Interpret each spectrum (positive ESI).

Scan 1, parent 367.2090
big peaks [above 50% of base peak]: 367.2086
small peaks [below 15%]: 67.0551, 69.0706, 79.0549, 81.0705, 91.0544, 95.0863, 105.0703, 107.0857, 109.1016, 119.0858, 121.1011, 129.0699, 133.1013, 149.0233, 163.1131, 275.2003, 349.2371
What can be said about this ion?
Tentative composition C18H32NaO6+. Estimated probability 0.58. Energy setting: 27.5.
Ranked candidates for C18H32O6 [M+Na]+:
- delta14-10-PhytoF, CCC(O)C=CC1OC(C(O)CCCCCCCC(=O)O)CC1O (0.04)
- delta14-9-PhytoF, CCC(O)C=CC(O)C1CC(O)C(CCCCCCCC(=O)O)O1 (0.04)
- FA 18:2+4O, CCC(O)C1CC(O)C(C=CC(O)CCCCCCCC(=O)O)O1 (0.03)
- none of these (0.89)
Fragment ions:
- 67.0551 C5H7+
- 69.0706 C5H9+
- 79.0549 C6H7+
- 81.0705 C6H9+
- 91.0544 C7H7+
- 95.0863 C7H11+
- 105.0703 C8H9+
- 107.0857 C8H11+
- 109.1016 C8H13+
- 119.0858 C9H11+
- 121.1011 C9H13+
- 129.0699 C10H9+
- 133.1013 C10H13+
- 149.0233 C8H5O3+
- 275.2003 C18H27O2+
- 367.2086 precursor

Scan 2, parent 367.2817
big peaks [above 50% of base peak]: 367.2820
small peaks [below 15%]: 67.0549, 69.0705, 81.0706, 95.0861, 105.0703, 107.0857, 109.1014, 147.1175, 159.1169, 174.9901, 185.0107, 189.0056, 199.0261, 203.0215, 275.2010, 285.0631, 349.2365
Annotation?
By mass alone: 159.1169 C12H15+, 147.1175 C11H15+, 109.1014 C8H13+, 107.0857 C8H11+, 105.0703 C8H9+, 95.0861 C7H11+, 81.0706 C6H9+, 69.0705 C5H9+. Energy setting: 27.5.

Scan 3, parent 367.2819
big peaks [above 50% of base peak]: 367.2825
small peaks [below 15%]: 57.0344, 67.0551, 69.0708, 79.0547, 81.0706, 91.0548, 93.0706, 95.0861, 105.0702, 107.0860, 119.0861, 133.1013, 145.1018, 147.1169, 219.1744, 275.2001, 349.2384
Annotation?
By mass alone: 147.1169 C11H15+, 145.1018 C11H13+, 133.1013 C10H13+, 119.0861 C9H11+, 107.0860 C8H11+, 105.0702 C8H9+, 95.0861 C7H11+, 93.0706 C7H9+, 91.0548 C7H7+, 79.0547 C6H7+. Energy setting: 27.5.

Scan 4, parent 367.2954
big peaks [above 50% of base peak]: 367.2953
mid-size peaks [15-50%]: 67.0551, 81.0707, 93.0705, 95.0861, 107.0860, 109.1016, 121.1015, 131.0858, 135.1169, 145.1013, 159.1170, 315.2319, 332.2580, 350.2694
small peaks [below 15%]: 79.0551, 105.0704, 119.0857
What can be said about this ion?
Tentative composition C21H39N2O3+. Estimated probability 0.65. Energy setting: 27.5.
Fragment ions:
- 67.0551 C5H7+
- 79.0551 C6H7+
- 81.0707 C6H9+
- 93.0705 C7H9+
- 95.0861 C7H11+
- 105.0704 C8H9+
- 107.0860 C8H11+
- 109.1016 C8H13+
- 119.0857 C9H11+
- 121.1015 C9H13+
- 131.0858 C10H11+
- 135.1169 C10H15+
- 145.1013 C11H13+
- 159.1170 C12H15+
- 332.2580 C21H34NO2+
- 350.2694 C21H36NO3+
- 367.2953 precursor

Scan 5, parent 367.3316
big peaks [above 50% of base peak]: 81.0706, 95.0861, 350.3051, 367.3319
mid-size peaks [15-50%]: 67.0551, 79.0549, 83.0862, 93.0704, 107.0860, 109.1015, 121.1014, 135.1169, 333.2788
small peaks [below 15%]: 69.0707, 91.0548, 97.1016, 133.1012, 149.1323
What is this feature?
Ion C22H43N2O2+, likely [M+H]+ of C22H42N2O2; structure open. Estimated probability 0.83. Energy setting: 27.5.
Ranked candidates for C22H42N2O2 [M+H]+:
- docos-11-enediamide, NC(=O)CCCCCCCCCC=CCCCCCCCCCC(N)=O (0.29)
- none of these (0.71)
Fragment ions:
- 67.0551 C5H7+
- 69.0707 C5H9+
- 79.0549 C6H7+
- 81.0706 C6H9+
- 83.0862 C6H11+
- 91.0548 C7H7+
- 93.0704 C7H9+
- 95.0861 C7H11+
- 97.1016 C7H13+
- 107.0860 C8H11+
- 109.1015 C8H13+
- 121.1014 C9H13+
- 133.1012 C10H13+
- 135.1169 C10H15+
- 149.1323 C11H17+
- 350.3051 C22H40NO2+
- 367.3319 precursor

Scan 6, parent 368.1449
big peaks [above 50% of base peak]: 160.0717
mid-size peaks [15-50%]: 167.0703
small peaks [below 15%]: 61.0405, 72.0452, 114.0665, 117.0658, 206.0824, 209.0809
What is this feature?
Ion C16H22N3O7+, likely [M+H]+ of C16H21N3O7; structure open. Estimated probability 0.73. Energy setting: 27.5.
Fragment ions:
- 114.0665 C4H8N3O+
- 160.0717 C5H10N3O3+
- 167.0703 C9H11O3+
- 209.0809 C11H13O4+

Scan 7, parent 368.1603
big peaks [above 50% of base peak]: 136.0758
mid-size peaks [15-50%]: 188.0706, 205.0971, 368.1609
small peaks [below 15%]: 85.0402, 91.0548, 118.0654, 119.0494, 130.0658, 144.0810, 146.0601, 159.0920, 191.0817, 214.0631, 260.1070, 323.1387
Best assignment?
[M+H]+ of C20H21N3O4; probably YW dipeptide, NC(Cc1ccc(O)cc1)C(=O)NC(Cc1c[nH]c2ccccc12)C(=O)O or a near isomer. Class: Carboxylic acids and derivatives. Estimated probability 0.75. Energy setting: 27.5.
Ranked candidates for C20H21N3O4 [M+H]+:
- YW dipeptide, NC(Cc1ccc(O)cc1)C(=O)NC(Cc1c[nH]c2ccccc12)C(=O)O (0.75)
- none of these (0.25)
Fragment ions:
- 91.0548 C7H7+
- 119.0494 C8H7O+
- 136.0758 C8H10NO+
- 146.0601 C9H8NO+
- 159.0920 C10H11N2+
- 188.0706 C11H10NO2+
- 205.0971 C11H13N2O2+
- 368.1609 precursor

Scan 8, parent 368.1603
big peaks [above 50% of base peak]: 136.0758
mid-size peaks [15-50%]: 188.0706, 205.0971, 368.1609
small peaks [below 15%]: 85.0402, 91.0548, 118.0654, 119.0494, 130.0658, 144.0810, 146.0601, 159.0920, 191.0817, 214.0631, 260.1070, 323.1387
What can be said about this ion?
[M+H]+ of C20H21N3O4; probably YW dipeptide, NC(Cc1ccc(O)cc1)C(=O)NC(Cc1c[nH]c2ccccc12)C(=O)O or a near isomer. Class: Carboxylic acids and derivatives. Estimated probability 0.75. Energy setting: 27.5.
Ranked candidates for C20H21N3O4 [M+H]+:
- YW dipeptide, NC(Cc1ccc(O)cc1)C(=O)NC(Cc1c[nH]c2ccccc12)C(=O)O (0.75)
- none of these (0.25)
Fragment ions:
- 91.0548 C7H7+
- 119.0494 C8H7O+
- 136.0758 C8H10NO+
- 146.0601 C9H8NO+
- 159.0920 C10H11N2+
- 188.0706 C11H10NO2+
- 205.0971 C11H13N2O2+
- 368.1609 precursor

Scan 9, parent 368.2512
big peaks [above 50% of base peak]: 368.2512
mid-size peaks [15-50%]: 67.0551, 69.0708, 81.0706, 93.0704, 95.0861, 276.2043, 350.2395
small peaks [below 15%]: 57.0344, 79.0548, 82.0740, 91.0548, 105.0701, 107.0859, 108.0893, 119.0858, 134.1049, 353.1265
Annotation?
By mass alone: 119.0858 C9H11+, 107.0859 C8H11+, 105.0701 C8H9+, 95.0861 C7H11+, 93.0704 C7H9+, 91.0548 C7H7+, 79.0548 C6H7+. Energy setting: 27.5.

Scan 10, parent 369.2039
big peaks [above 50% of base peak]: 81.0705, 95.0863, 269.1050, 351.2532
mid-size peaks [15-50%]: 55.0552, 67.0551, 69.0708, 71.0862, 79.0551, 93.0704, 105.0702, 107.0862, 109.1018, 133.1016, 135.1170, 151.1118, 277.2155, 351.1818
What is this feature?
Tentative composition C21H30NaO4+. Estimated probability 0.76. Energy setting: 27.5.
Fragment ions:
- 55.0552 C4H7+
- 67.0551 C5H7+
- 69.0708 C5H9+
- 71.0862 C5H11+
- 79.0551 C6H7+
- 81.0705 C6H9+
- 93.0704 C7H9+
- 95.0863 C7H11+
- 105.0702 C8H9+
- 107.0862 C8H11+
- 109.1018 C8H13+
- 133.1016 C10H13+
- 135.1170 C10H15+
- 151.1118 C10H15O+

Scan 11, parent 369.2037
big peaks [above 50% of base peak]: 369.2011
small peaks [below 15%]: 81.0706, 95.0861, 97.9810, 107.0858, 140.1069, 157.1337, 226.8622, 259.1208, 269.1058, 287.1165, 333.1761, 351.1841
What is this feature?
By mass alone: 157.1337 C8H17N2O+, 140.1069 C8H14NO+, 107.0858 C8H11+, 95.0861 C7H11+, 81.0706 C6H9+. Energy setting: 27.5.

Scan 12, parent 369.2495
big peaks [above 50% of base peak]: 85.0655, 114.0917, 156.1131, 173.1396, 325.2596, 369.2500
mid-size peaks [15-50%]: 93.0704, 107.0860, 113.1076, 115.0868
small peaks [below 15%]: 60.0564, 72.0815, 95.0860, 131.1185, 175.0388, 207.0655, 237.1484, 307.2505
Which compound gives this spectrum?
Tentative composition C18H33N4O4+. Estimated probability 0.77. Energy setting: 27.5.
Fragment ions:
- 72.0815 C4H10N+
- 85.0655 C5H9O+
- 93.0704 C7H9+
- 95.0860 C7H11+
- 107.0860 C8H11+
- 113.1076 C6H13N2+
- 114.0917 C6H12NO+
- 115.0868 C5H11N2O+
- 131.1185 C6H15N2O+
- 156.1131 C7H14N3O+
- 173.1396 C7H17N4O+
- 175.0388 C10H7O3+
- 237.1484 C14H21O3+
- 307.2505 C17H31N4O+
- 325.2596 C17H33N4O2+
- 369.2500 precursor

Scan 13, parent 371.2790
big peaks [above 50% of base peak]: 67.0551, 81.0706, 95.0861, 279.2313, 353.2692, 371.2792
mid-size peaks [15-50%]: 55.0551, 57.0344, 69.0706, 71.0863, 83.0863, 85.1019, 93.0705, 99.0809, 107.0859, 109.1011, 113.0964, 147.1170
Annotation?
Ion C21H39O5+, likely [M+H]+ of C21H38O5; structure open. Estimated probability 0.72. Energy setting: 27.5.
Fragment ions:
- 55.0551 C4H7+
- 57.0344 C3H5O+
- 67.0551 C5H7+
- 69.0706 C5H9+
- 71.0863 C5H11+
- 81.0706 C6H9+
- 83.0863 C6H11+
- 85.1019 C6H13+
- 93.0705 C7H9+
- 95.0861 C7H11+
- 99.0809 C6H11O+
- 107.0859 C8H11+
- 109.1011 C8H13+
- 113.0964 C7H13O+
- 147.1170 C11H15+
- 279.2313 C18H31O2+
- 353.2692 C21H37O4+
- 371.2792 precursor

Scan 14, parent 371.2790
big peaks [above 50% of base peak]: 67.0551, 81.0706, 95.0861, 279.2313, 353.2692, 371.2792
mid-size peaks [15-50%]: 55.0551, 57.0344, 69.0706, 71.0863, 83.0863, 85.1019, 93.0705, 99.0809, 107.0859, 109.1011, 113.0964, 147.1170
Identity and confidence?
Ion C21H39O5+, likely [M+H]+ of C21H38O5; structure open. Estimated probability 0.72. Energy setting: 27.5.
Fragment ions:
- 55.0551 C4H7+
- 57.0344 C3H5O+
- 67.0551 C5H7+
- 69.0706 C5H9+
- 71.0863 C5H11+
- 81.0706 C6H9+
- 83.0863 C6H11+
- 85.1019 C6H13+
- 93.0705 C7H9+
- 95.0861 C7H11+
- 99.0809 C6H11O+
- 107.0859 C8H11+
- 109.1011 C8H13+
- 113.0964 C7H13O+
- 147.1170 C11H15+
- 279.2313 C18H31O2+
- 353.2692 C21H37O4+
- 371.2792 precursor

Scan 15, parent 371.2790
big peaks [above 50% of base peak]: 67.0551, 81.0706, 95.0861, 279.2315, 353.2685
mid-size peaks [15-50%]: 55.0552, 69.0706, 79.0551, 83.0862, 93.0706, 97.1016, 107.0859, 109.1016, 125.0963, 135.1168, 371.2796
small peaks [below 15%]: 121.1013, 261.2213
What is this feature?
The ion is C21H39O5+. Estimated probability 0.99. Energy setting: 27.5.
Fragment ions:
- 55.0552 C4H7+
- 67.0551 C5H7+
- 69.0706 C5H9+
- 79.0551 C6H7+
- 81.0706 C6H9+
- 83.0862 C6H11+
- 93.0706 C7H9+
- 95.0861 C7H11+
- 97.1016 C7H13+
- 107.0859 C8H11+
- 109.1016 C8H13+
- 121.1013 C9H13+
- 125.0963 C8H13O+
- 135.1168 C10H15+
- 261.2213 C18H29O+
- 279.2315 C18H31O2+
- 353.2685 C21H37O4+
- 371.2796 precursor

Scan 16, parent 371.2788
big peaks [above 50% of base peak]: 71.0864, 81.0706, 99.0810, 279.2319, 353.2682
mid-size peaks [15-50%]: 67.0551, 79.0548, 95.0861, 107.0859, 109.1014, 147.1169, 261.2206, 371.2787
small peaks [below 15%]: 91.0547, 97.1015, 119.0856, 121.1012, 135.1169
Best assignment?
The ion is C21H39O5+. Estimated probability 0.99. Energy setting: 27.5.
Fragment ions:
- 67.0551 C5H7+
- 71.0864 C5H11+
- 79.0548 C6H7+
- 81.0706 C6H9+
- 91.0547 C7H7+
- 95.0861 C7H11+
- 97.1015 C7H13+
- 99.0810 C6H11O+
- 107.0859 C8H11+
- 109.1014 C8H13+
- 119.0856 C9H11+
- 121.1012 C9H13+
- 135.1169 C10H15+
- 147.1169 C11H15+
- 279.2319 C18H31O2+
- 353.2682 C21H37O4+
- 371.2787 precursor

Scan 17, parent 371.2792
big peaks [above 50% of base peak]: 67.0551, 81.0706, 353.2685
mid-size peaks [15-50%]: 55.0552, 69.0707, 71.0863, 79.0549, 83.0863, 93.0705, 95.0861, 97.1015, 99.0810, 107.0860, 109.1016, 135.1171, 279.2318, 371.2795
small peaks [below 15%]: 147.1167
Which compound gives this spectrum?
Ion C21H39O5+, likely [M+H]+ of C21H38O5; structure open. Estimated probability 0.71. Energy setting: 27.5.
Fragment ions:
- 55.0552 C4H7+
- 67.0551 C5H7+
- 69.0707 C5H9+
- 71.0863 C5H11+
- 79.0549 C6H7+
- 81.0706 C6H9+
- 83.0863 C6H11+
- 93.0705 C7H9+
- 95.0861 C7H11+
- 97.1015 C7H13+
- 99.0810 C6H11O+
- 107.0860 C8H11+
- 109.1016 C8H13+
- 135.1171 C10H15+
- 147.1167 C11H15+
- 279.2318 C18H31O2+
- 353.2685 C21H37O4+
- 371.2795 precursor

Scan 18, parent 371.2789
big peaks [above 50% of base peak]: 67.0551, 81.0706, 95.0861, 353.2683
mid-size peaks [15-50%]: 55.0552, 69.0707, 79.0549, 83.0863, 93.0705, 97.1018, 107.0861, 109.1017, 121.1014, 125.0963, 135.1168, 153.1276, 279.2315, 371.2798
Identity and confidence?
The ion is C21H39O5+. Estimated probability 0.99. Energy setting: 27.5.
Fragment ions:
- 55.0552 C4H7+
- 67.0551 C5H7+
- 69.0707 C5H9+
- 79.0549 C6H7+
- 81.0706 C6H9+
- 83.0863 C6H11+
- 93.0705 C7H9+
- 95.0861 C7H11+
- 97.1018 C7H13+
- 107.0861 C8H11+
- 109.1017 C8H13+
- 121.1014 C9H13+
- 125.0963 C8H13O+
- 135.1168 C10H15+
- 153.1276 C10H17O+
- 279.2315 C18H31O2+
- 353.2683 C21H37O4+
- 371.2798 precursor

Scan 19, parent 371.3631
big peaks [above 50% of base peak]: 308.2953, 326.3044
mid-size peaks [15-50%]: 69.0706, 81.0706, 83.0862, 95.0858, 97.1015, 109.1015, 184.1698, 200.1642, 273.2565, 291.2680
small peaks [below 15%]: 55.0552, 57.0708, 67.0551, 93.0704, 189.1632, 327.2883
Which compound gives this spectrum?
By mass alone: 109.1015 C8H13+, 97.1015 C7H13+, 95.0858 C7H11+, 93.0704 C7H9+, 83.0862 C6H11+, 81.0706 C6H9+. Energy setting: 27.5.

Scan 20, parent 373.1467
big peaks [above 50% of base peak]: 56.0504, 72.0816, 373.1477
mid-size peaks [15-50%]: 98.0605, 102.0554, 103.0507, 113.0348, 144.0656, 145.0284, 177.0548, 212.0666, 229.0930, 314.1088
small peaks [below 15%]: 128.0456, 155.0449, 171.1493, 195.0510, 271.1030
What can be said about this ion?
By mass alone: 171.1493 C9H19N2O+, 155.0449 C6H7N2O3+, 144.0656 C6H10NO3+, 113.0348 C4H5N2O2+, 103.0507 C3H7N2O2+, 102.0554 C4H8NO2+, 98.0605 C5H8NO+. Energy setting: 27.5.

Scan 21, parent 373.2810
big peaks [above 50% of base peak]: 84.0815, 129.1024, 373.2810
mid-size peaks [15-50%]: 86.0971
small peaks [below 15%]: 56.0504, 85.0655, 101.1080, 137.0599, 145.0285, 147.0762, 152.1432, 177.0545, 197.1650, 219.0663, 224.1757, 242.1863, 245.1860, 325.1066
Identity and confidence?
[M+H]+ of C18H36N4O4; a weak lead is Leu-Lys-Leu, CC(C)CC(N)C(=O)NC(CCCCN)C(=O)NC(CC(C)C)C(=O)O or something close to it. Class: Polypeptides. Estimated probability 0.52. Energy setting: 27.5.
Fragment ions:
- 84.0815 C5H10N+
- 86.0971 C5H12N+
- 101.1080 C5H13N2+
- 129.1024 C6H13N2O+
- 137.0599 C8H9O2+
- 145.0285 C9H5O2+
- 177.0545 C10H9O3+
- 197.1650 C11H21N2O+
- 242.1863 C12H24N3O2+
- 373.2810 precursor

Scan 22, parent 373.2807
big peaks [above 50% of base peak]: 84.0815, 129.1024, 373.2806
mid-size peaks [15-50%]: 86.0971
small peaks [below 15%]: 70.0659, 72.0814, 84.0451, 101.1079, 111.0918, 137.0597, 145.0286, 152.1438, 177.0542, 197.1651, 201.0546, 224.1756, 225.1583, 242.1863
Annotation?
[M+H]+ of C18H36N4O4; a weak lead is Leu-Lys-Leu, CC(C)CC(N)C(=O)NC(CCCCN)C(=O)NC(CC(C)C)C(=O)O or something close to it. Class: Polypeptides. Estimated probability 0.52. Energy setting: 27.5.
Fragment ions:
- 70.0659 C4H8N+
- 72.0814 C4H10N+
- 84.0815 C5H10N+
- 86.0971 C5H12N+
- 101.1079 C5H13N2+
- 129.1024 C6H13N2O+
- 137.0597 C8H9O2+
- 145.0286 C9H5O2+
- 177.0542 C10H9O3+
- 197.1651 C11H21N2O+
- 224.1756 C12H22N3O+
- 242.1863 C12H24N3O2+
- 373.2806 precursor

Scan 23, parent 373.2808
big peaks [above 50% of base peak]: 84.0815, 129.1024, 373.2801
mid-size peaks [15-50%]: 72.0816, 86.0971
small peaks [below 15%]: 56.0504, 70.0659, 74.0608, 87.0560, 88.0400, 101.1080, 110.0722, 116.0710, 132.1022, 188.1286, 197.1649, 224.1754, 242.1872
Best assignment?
[M+H]+ of C18H36N4O4; a weak lead is Leu-Lys-Leu, CC(C)CC(N)C(=O)NC(CCCCN)C(=O)NC(CC(C)C)C(=O)O or something close to it. Class: Polypeptides. Estimated probability 0.52. Energy setting: 27.5.
Fragment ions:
- 70.0659 C4H8N+
- 72.0816 C4H10N+
- 84.0815 C5H10N+
- 86.0971 C5H12N+
- 101.1080 C5H13N2+
- 110.0722 C5H8N3+
- 116.0710 C5H10NO2+
- 129.1024 C6H13N2O+
- 132.1022 C6H14NO2+
- 188.1286 C9H18NO3+
- 197.1649 C11H21N2O+
- 242.1872 C12H24N3O2+
- 373.2801 precursor

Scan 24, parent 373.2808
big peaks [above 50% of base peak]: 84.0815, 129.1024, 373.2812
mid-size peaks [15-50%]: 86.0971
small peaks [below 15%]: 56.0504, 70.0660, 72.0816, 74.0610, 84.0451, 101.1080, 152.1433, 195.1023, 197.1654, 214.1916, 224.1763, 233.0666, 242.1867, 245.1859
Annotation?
[M+H]+ of C18H36N4O4; a weak lead is Leu-Lys-Leu, CC(C)CC(N)C(=O)NC(CCCCN)C(=O)NC(CC(C)C)C(=O)O or something close to it. Class: Polypeptides. Estimated probability 0.53. Energy setting: 27.5.
Fragment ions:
- 70.0660 C4H8N+
- 72.0816 C4H10N+
- 84.0815 C5H10N+
- 86.0971 C5H12N+
- 101.1080 C5H13N2+
- 129.1024 C6H13N2O+
- 197.1654 C11H21N2O+
- 242.1867 C12H24N3O2+
- 373.2812 precursor

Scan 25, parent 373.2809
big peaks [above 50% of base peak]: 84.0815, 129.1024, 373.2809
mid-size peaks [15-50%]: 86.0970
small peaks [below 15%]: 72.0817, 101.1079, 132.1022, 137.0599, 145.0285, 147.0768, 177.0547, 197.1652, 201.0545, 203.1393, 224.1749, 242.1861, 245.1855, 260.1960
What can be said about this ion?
[M+H]+ of C18H36N4O4; a weak lead is Leu-Lys-Leu, CC(C)CC(N)C(=O)NC(CCCCN)C(=O)NC(CC(C)C)C(=O)O or something close to it. Class: Polypeptides. Estimated probability 0.52. Energy setting: 27.5.
Fragment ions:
- 72.0817 C4H10N+
- 84.0815 C5H10N+
- 86.0970 C5H12N+
- 101.1079 C5H13N2+
- 129.1024 C6H13N2O+
- 137.0599 C8H9O2+
- 145.0285 C9H5O2+
- 177.0547 C10H9O3+
- 197.1652 C11H21N2O+
- 242.1861 C12H24N3O2+
- 373.2809 precursor

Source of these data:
Source given for the study: Astragalus membranaceus
MS platform: Q Exactive
Dataset: Reference metabolome of Astragalus membranaceus, several tissues, redundant spectra removed
